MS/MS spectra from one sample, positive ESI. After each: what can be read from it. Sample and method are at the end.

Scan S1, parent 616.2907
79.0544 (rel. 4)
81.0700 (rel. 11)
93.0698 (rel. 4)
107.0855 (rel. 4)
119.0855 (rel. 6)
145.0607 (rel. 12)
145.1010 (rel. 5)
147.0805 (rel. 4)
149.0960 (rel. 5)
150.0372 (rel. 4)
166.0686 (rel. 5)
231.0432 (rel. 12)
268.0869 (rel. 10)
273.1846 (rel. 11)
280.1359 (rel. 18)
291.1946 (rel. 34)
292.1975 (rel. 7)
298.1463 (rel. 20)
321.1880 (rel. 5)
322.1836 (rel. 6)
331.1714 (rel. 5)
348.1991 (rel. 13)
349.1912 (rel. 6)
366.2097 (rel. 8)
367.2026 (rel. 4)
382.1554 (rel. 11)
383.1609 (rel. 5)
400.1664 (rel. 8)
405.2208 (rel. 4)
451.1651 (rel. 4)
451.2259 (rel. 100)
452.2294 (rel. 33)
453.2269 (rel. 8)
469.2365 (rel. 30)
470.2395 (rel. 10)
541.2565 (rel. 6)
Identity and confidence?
Best ion formula, uncertain: C28H46N3O10S+. Another ion of the same compound would help confirm this. Retention time: 202 s.
Peak assignments: 81.0700 C6H9+; 93.0698 C7H9+; 107.0855 C8H11+; 119.0855 C9H11+; 145.0607 C5H9N2O3+; 145.1010 C11H13+; 147.0805 C10H11O+; 149.0960 C10H13O+; 150.0372 C8H8NS+; 166.0686 C9H12NS+; 268.0869 C18H10N3+; 273.1846 C18H25O2+; 280.1359 C15H22NO2S+; 291.1946 C18H27O3+; 298.1463 C15H24NO3S+; 321.1880 C19H29O2S+; 322.1836 C18H28NO2S+; 348.1991 C20H30NO2S+; 366.2097 C20H32NO3S+; 469.2365 C23H37N2O6S+; 541.2565 C26H41N2O8S+ (C2H5NO2 lost)

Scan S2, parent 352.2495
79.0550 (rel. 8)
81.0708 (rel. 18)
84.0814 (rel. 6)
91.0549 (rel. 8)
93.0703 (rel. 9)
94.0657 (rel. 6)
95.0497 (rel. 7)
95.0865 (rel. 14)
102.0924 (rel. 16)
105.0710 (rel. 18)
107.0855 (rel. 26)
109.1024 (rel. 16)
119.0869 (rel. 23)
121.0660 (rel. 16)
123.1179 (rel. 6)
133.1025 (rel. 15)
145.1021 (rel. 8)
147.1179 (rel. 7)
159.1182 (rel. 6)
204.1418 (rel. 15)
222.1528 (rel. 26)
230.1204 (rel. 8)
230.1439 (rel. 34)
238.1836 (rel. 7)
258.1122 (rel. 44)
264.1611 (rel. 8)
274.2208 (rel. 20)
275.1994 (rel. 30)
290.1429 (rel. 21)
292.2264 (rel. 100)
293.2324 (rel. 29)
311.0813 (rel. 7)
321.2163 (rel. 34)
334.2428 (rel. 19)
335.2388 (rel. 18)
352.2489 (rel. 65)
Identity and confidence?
Best ion formula, uncertain: C20H34NO4+. A better scan would help confirm this. Retention time: 203 s.

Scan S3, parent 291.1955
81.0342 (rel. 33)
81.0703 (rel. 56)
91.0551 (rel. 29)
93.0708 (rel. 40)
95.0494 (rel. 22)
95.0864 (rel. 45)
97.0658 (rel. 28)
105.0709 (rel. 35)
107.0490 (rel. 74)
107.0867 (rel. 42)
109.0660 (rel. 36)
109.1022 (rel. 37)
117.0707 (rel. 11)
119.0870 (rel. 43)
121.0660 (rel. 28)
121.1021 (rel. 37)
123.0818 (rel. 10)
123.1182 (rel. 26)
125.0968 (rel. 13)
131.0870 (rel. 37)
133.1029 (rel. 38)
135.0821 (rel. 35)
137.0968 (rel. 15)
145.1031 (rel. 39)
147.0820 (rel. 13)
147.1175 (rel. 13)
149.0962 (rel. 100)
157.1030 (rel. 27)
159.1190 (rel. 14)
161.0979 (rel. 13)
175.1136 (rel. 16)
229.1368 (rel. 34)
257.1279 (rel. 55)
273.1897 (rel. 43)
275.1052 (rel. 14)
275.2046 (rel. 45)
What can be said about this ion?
Formula candidates: C18H27O3+ 0.55. Under C18H27O3+: main product ions: 149.0962 C10H13O+, 147.1175 C11H15+, 137.0968 C9H13O+, 125.0968 C8H13O+, 117.0707 C9H9+, 109.1022 C8H13+, 107.0490 C7H7O+, 105.0709 C8H9+, 97.0658 C6H9O+, 95.0864 C7H11+, 95.0494 C6H7O+, 93.0708 C7H9+, 91.0551 C7H7+, 81.0703 C6H9+, 81.0342 C5H5O+. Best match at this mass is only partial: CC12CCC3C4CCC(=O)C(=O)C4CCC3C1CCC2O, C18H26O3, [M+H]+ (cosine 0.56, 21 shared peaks). Retention time: 203 s.

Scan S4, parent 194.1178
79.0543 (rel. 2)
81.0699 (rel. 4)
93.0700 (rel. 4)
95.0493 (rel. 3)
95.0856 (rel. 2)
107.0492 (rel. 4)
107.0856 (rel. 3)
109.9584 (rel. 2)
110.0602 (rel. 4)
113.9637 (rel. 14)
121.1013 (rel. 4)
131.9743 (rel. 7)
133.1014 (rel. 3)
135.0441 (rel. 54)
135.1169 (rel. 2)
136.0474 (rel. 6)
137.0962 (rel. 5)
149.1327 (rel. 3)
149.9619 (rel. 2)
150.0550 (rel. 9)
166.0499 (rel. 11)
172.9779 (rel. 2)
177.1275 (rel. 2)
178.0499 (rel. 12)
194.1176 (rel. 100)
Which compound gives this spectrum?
Likely formula C11H15NO2 ([M+H]+, ion C11H16NO2+). Retention time: 203 s.
Peak assignments: 81.0699 C6H9+; 93.0700 C7H9+; 95.0493 C6H7O+ (C5H9NO lost); 95.0856 C7H11+ (C4H5NO2 lost); 107.0492 C7H7O+ (C4H9NO lost); 107.0856 C8H11+ (C3H5NO2 lost); 110.0602 C6H8NO+ (C5H8O lost); 135.0441 C8H7O2+ (C3H9N lost); 135.1169 C10H15+ (CHNO2 lost); 137.0962 C9H13O+ (C2H3NO lost); 150.0550 C8H8NO2+ (C3H8 lost); 194.1176 C11H16NO2+ (precursor)

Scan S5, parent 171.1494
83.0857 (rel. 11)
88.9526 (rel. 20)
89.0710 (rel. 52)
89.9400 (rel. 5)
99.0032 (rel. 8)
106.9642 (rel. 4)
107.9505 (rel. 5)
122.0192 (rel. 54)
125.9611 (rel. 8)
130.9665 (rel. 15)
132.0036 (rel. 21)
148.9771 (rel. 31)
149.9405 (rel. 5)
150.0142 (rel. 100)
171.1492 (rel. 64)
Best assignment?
Best ion formula, uncertain: C9H19N2O+. This spectrum alone may not be enough to confirm it. Some main peaks are unassigned, so the spectrum may be mixed. Retention time: 204 s.

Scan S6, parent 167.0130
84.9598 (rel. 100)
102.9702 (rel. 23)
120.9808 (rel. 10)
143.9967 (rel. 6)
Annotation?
Likely inorganic or metal-containing ion. Retention time: 205 s.

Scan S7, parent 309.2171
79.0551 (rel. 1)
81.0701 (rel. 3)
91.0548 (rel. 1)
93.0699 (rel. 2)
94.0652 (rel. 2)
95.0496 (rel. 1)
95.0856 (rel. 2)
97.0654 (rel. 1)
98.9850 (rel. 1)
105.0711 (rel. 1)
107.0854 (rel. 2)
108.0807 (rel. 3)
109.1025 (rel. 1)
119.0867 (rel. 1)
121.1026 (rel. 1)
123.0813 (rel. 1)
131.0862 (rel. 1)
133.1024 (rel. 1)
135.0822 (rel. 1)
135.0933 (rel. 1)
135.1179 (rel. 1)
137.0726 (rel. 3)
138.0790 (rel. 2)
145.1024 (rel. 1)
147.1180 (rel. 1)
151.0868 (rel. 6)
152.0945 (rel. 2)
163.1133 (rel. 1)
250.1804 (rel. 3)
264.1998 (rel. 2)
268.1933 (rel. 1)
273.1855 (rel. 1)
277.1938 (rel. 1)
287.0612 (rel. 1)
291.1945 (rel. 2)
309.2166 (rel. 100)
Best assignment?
Fragments with one fitting formula: 131.0862 C10H11+, 123.0813 C8H11O+, 108.0807 C7H10N+, 107.0854 C8H11+, 97.0654 C6H9O+, 95.0856 C7H11+, 95.0496 C6H7O+, 94.0652 C6H8N+, 93.0699 C7H9+, 91.0548 C7H7+, 81.0701 C6H9+, 79.0551 C6H7+. Formula candidates: C17H29N2O3+ 0.12. Retention time: 206 s.

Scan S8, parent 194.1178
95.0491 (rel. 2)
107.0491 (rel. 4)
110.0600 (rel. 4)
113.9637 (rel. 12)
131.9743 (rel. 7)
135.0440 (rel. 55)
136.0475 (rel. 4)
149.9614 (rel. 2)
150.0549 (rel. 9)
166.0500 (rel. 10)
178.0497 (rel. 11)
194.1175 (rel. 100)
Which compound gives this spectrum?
Likely formula C11H15NO2 ([M+H]+, ion C11H16NO2+). Retention time: 209 s.
Peak assignments: 107.0491 C7H7O+ (C4H9NO lost); 110.0600 C6H8NO+ (C5H8O lost); 135.0440 C8H7O2+ (C3H9N lost); 150.0549 C8H8NO2+ (C3H8 lost); 194.1175 C11H16NO2+ (precursor)

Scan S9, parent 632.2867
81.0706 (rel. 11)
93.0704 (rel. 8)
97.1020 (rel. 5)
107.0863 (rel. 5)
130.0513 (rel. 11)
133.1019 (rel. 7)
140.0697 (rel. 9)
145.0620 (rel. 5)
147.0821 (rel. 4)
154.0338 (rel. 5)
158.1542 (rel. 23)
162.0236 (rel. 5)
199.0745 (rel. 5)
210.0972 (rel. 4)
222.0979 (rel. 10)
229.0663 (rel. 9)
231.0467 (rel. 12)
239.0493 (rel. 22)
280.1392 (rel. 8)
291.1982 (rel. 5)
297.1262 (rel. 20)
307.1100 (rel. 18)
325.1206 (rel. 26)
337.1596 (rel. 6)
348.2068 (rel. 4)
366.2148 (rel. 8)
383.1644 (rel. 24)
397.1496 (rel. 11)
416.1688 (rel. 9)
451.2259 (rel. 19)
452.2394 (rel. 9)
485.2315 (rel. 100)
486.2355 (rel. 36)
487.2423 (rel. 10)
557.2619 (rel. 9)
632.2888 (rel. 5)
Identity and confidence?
Best ion formula, uncertain: C28H46N3O11S+. A better scan would help confirm this. Retention time: 209 s.
Peak assignments: 81.0706 C6H9+; 93.0704 C7H9+; 97.1020 C7H13+; 107.0863 C8H11+; 140.0697 C7H10NO2+; 154.0338 C3H8NO6+; 158.1542 C9H20NO+; 210.0972 C7H16NO6+; 222.0979 C8H16NO6+; 280.1392 C11H22NO7+; 291.1982 C15H31O3S+; 397.1496 C19H25O9+; 485.2315 C23H37N2O7S+; 487.2423 C26H35N2O7+; 632.2888 C28H46N3O11S+ (precursor)

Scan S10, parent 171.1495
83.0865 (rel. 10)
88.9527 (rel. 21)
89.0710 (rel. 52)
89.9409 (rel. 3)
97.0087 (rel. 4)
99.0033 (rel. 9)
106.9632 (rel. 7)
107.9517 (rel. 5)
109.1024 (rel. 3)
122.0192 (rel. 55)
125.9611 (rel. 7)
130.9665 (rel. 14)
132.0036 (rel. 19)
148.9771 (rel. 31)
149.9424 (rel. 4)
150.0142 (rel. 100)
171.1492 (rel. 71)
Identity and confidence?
Best ion formula, uncertain: C9H19N2O+. This spectrum alone may not be enough to confirm it. Some main peaks are unassigned, so the spectrum may be mixed. Retention time: 210 s.

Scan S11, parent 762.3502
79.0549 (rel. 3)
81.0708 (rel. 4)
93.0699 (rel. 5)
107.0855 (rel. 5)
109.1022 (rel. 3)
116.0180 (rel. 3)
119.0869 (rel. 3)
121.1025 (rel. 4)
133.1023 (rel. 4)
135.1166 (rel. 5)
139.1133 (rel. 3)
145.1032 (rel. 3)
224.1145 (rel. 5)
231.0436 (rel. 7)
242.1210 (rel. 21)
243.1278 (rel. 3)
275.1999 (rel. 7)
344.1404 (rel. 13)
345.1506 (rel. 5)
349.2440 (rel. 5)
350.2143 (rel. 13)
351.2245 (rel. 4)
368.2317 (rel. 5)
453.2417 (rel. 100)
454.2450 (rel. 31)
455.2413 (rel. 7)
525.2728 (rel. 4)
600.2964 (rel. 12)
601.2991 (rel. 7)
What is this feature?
Neutral losses: C6H10O5 to 600.2964. Fragments with one fitting formula: 107.0855 C8H11+, 93.0699 C7H9+. Retention time: 210 s.

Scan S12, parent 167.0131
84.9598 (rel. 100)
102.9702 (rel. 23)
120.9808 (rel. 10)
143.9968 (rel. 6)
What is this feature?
Likely inorganic or metal-containing ion. Retention time: 211 s.

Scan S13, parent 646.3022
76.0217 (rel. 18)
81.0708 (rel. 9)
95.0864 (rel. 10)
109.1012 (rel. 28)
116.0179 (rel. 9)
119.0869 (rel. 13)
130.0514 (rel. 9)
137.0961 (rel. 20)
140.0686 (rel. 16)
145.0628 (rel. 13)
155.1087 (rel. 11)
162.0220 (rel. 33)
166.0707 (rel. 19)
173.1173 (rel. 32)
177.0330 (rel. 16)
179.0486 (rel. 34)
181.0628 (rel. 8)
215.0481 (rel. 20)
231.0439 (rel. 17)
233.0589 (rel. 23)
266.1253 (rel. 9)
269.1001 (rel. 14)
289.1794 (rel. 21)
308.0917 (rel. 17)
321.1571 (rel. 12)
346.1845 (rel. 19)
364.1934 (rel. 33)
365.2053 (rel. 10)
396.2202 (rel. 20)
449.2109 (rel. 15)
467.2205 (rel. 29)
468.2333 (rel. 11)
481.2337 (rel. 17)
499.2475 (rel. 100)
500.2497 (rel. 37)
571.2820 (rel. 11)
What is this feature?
Fragments with one fitting formula: 109.1012 C8H13+, 95.0864 C7H11+, 81.0708 C6H9+. Formula candidates: C32H49NNaO9S+ 0.10. Retention time: 211 s.

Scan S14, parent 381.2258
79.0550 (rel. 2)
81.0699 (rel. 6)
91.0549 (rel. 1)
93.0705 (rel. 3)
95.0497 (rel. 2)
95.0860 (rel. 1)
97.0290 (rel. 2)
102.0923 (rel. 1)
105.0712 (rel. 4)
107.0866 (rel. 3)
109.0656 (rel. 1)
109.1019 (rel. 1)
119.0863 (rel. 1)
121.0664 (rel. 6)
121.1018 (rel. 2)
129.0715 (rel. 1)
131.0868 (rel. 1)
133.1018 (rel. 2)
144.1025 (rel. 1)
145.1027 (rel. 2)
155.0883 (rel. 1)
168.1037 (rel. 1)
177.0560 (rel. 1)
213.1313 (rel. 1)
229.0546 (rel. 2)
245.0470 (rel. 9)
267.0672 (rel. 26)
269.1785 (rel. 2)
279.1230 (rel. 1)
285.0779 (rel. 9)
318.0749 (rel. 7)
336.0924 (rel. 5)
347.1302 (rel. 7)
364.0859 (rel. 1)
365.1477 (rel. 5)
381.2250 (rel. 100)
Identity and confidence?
Best ion formula, uncertain: C21H33O6+. A better scan would help confirm this. Retention time: 214 s.

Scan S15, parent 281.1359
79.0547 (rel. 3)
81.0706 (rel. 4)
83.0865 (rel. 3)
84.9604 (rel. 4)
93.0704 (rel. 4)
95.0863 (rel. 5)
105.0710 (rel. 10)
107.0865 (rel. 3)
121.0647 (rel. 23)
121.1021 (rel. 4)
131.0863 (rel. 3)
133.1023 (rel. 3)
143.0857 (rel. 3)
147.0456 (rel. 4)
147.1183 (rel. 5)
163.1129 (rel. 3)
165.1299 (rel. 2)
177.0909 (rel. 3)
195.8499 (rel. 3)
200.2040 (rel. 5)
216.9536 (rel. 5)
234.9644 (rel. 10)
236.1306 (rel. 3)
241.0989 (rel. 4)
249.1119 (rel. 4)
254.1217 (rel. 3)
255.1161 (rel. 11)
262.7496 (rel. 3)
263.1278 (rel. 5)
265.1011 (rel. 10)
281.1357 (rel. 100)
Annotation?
The ion is C13H22NaO5+. A better scan would help confirm this. Retention time: 216 s.

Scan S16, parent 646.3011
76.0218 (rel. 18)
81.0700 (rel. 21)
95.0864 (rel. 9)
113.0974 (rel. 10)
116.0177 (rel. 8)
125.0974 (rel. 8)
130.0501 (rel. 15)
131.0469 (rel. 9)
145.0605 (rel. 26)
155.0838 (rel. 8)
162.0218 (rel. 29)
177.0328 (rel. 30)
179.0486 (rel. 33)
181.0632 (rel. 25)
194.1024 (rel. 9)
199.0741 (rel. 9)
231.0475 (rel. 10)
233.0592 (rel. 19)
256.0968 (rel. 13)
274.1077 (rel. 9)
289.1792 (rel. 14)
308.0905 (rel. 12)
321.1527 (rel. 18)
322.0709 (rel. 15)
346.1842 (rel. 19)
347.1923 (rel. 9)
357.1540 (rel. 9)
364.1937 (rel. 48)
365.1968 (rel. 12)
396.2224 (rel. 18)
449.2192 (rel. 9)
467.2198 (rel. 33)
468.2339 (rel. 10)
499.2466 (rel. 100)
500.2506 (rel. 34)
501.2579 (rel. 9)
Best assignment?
Fragments with one fitting formula: 145.0605 C5H9N2O3+, 130.0501 C5H8NO3+, 95.0864 C7H11+, 81.0700 C6H9+. Retention time: 217 s.

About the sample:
Organism or sample type: Zea mays with Bacillus subtilis
Acquired on: Q-Exactive
Preparation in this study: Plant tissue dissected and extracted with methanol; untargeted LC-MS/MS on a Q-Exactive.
Extract: methanol
Material: corn plant tissue
Treatment: Bacillus subtilis inoculation
Project: Corn-Bacillus Interaction V
Repository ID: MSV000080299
